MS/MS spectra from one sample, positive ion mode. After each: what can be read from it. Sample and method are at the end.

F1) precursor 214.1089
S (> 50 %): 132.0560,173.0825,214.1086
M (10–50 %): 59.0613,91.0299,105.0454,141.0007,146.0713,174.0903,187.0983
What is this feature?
Ion formula probably C11H12N5+. Confidence 0.77. RT 8.1 min.
Annotated peaks: 214.1086 C11H12N5+ (precursor) | 187.0983 C10H11N4+ | 174.0903 C9H10N4+• | 173.0825 C9H9N4+ | 146.0713 C8H8N3+ | 132.0560 C7H6N3+ | 105.0454 C6H5N2+ | 91.0299 C5H3N2+ | 59.0613 C2H7N2+

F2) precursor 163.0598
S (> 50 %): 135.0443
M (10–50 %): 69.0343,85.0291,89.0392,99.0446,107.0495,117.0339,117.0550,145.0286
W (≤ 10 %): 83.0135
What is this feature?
Ion formula probably C6H11O5+. Much of the strong signal is not assigned to this ion. RT 0.6 min.

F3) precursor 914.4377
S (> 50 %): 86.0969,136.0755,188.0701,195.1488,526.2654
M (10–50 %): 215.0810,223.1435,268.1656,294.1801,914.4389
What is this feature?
Fragments with one fitting formula: 86.0969 C5H12N+. Often a marker: 86.0969 (leucine or isoleucine immonium); isomers are possible. RT 2.3 min.

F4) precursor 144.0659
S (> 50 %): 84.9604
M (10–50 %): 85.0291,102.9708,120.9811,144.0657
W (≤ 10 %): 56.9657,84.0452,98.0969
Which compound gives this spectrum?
The ion is C6H10NO3+. This ion alone may not settle the call. Much of the strong signal is not assigned to this ion. RT 1.4 min.

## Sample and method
Species: Solanum tuberosum
Acquired on: Orbitrap
Sample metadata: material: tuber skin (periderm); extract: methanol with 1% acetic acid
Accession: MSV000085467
